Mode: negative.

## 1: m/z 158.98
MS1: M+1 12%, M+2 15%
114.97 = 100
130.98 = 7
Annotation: Likely inorganic or metal-containing ion. A better scan would help confirm this. Estimated probability 0.78. Eluted at 4.8 min. Collision energy 35.

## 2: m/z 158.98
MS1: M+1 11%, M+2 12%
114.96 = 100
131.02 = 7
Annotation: Likely inorganic or metal-containing ion. A better scan would help confirm this. Estimated probability 0.78. Eluted at 4.8 min. Collision energy 35.

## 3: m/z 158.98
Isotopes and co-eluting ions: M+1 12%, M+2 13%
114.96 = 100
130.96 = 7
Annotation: Likely inorganic or metal-containing ion. A better scan would help confirm this. Estimated probability 0.78. Eluted at 5.0 min. Collision energy 35.

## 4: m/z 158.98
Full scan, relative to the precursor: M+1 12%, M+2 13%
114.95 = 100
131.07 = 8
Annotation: Likely inorganic or metal-containing ion. A better scan would help confirm this. Estimated probability 0.78. Eluted at 5.0 min. Collision energy 35.

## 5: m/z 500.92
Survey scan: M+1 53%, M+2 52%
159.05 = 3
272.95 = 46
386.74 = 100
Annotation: Likely inorganic or metal-containing ion. A better scan would help confirm this. Estimated probability 0.78. Eluted at 5.1 min. Collision energy 35.

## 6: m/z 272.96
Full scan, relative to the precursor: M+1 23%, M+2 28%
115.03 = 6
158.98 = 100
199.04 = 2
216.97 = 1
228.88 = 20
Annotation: Likely inorganic or metal-containing ion. Estimated probability 0.80. Eluted at 5.1 min. Collision energy 35.

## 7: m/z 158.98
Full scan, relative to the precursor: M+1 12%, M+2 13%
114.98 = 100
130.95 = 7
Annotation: Likely inorganic or metal-containing ion. A better scan would help confirm this. Estimated probability 0.78. Eluted at 5.1 min. Collision energy 35.

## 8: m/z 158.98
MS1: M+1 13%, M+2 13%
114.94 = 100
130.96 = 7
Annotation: Likely inorganic or metal-containing ion. A better scan would help confirm this. Estimated probability 0.78. Eluted at 5.1 min. Collision energy 35.

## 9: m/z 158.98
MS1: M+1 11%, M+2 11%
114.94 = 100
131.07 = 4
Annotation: Likely inorganic or metal-containing ion. A better scan would help confirm this. Estimated probability 0.78. Eluted at 5.2 min. Collision energy 35.

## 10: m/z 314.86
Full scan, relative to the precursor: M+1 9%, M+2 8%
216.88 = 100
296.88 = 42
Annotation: Likely inorganic or metal-containing ion. A better scan would help confirm this. Estimated probability 0.78. Eluted at 5.2 min. Collision energy 35.

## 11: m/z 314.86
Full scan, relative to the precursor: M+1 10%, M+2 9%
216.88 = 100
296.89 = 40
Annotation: Likely inorganic or metal-containing ion. Estimated probability 0.80. Eluted at 5.2 min. Collision energy 35.

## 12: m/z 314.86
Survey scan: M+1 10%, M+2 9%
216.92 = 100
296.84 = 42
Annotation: Likely inorganic or metal-containing ion. A better scan would help confirm this. Estimated probability 0.78. Eluted at 5.2 min. Collision energy 35.

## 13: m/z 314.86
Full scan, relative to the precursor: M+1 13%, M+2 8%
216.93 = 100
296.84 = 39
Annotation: Likely inorganic or metal-containing ion. A better scan would help confirm this. Estimated probability 0.78. Eluted at 5.3 min. Collision energy 35.

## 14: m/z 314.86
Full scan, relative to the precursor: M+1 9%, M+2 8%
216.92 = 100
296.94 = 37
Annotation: Likely inorganic or metal-containing ion. A better scan would help confirm this. Estimated probability 0.78. Eluted at 5.3 min. Collision energy 35.

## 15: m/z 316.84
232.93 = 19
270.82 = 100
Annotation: Likely inorganic or metal-containing ion. A better scan would help confirm this. Estimated probability 0.78. Eluted at 5.4 min. Collision energy 35.

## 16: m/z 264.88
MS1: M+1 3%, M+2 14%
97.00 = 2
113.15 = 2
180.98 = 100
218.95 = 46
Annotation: Likely inorganic or metal-containing ion. Estimated probability 0.65. Eluted at 5.4 min. Collision energy 35.

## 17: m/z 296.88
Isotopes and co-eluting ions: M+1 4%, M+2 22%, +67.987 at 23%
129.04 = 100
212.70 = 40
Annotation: Likely inorganic or metal-containing ion. A better scan would help confirm this. Estimated probability 0.78. Eluted at 5.4 min. Collision energy 35.

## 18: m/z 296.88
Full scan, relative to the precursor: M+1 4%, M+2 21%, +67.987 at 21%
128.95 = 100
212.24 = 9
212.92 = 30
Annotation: Likely inorganic or metal-containing ion. A better scan would help confirm this. Estimated probability 0.78. Eluted at 5.5 min. Collision energy 35.

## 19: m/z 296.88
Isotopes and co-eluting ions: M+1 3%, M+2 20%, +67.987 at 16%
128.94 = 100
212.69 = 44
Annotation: Likely inorganic or metal-containing ion. A better scan would help confirm this. Estimated probability 0.78. Eluted at 5.5 min. Collision energy 35.

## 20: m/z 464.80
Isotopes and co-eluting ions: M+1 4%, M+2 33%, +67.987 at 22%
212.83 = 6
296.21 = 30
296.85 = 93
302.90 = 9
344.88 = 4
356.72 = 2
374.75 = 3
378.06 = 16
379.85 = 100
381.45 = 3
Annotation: Likely inorganic or metal-containing ion. Estimated probability 0.65. Eluted at 5.5 min. Collision energy 35.

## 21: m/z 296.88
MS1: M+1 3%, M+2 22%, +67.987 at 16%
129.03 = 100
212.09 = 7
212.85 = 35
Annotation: Likely inorganic or metal-containing ion. A better scan would help confirm this. Estimated probability 0.78. Eluted at 5.5 min. Collision energy 35.

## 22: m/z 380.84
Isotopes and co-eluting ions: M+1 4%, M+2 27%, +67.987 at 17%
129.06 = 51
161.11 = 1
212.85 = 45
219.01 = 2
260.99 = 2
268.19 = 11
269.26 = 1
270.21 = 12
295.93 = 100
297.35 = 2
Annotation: Likely inorganic or metal-containing ion. A better scan would help confirm this. Estimated probability 0.78. Eluted at 5.5 min. Collision energy 35.

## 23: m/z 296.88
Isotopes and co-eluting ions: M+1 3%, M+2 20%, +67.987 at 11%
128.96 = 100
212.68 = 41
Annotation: Likely inorganic or metal-containing ion. A better scan would help confirm this. Estimated probability 0.78. Eluted at 5.6 min. Collision energy 35.

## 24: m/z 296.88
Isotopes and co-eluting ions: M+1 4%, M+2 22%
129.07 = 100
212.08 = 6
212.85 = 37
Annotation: Likely inorganic or metal-containing ion. A better scan would help confirm this. Estimated probability 0.78. Eluted at 5.6 min. Collision energy 35.

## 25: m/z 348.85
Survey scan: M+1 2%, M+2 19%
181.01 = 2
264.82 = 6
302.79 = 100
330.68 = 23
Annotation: Likely inorganic or metal-containing ion. Estimated probability 0.65. Eluted at 5.6 min. Collision energy 35.

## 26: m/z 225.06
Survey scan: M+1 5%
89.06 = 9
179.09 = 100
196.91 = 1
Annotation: Ion formula probably C7H13O8-. A better scan would help confirm this. Eluted at 5.7 min. Collision energy 35.

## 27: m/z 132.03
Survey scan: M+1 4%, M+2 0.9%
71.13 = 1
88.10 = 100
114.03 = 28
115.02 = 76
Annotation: Ion formula probably C4H6NO4-. A better scan would help confirm this. Eluted at 5.8 min. Collision energy 35.

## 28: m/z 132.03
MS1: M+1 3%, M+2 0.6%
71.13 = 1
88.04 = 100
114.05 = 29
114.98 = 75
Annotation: Likely formula C4H7NO4 ([M-H]-, ion C4H6NO4-). Eluted at 5.8 min. Collision energy 35.

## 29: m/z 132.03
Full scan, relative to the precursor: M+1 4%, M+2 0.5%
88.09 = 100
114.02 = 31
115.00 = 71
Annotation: Ion formula probably C4H6NO4-. Eluted at 5.8 min. Collision energy 35.

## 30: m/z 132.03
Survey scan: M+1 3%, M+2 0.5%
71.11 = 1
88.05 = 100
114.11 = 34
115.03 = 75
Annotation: Ion formula probably C4H6NO4-. Eluted at 5.8 min. Collision energy 35.

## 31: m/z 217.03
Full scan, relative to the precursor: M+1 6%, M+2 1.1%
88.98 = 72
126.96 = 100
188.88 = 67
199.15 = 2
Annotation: Likely inorganic or metal-containing ion. Estimated probability 0.65. Eluted at 5.9 min. Collision energy 35.

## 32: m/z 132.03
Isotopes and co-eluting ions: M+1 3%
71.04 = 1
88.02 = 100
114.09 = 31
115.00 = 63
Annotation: Ion formula probably C4H6NO4-. A better scan would help confirm this. Eluted at 5.9 min. Collision energy 35.

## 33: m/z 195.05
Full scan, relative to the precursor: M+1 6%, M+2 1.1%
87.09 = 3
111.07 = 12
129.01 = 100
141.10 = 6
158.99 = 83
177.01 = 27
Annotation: Ion formula probably C6H11O7-. Eluted at 6.0 min. Collision energy 35.

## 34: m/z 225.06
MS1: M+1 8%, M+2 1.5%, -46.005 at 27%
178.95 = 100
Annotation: Ion formula probably C7H13O8-. This ion alone may not settle the call. Eluted at 6.1 min. Collision energy 35.

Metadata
Listed for the study as a whole: Jatropha curcas, blank sample
Instrument: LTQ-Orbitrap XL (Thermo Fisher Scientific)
Sample metadata: dev stage: stage 1 (female flower-buds); organism: Jatropha curcas; isolate: KDRI2022_SE15_JC0001; tissue: fruit
Dataset: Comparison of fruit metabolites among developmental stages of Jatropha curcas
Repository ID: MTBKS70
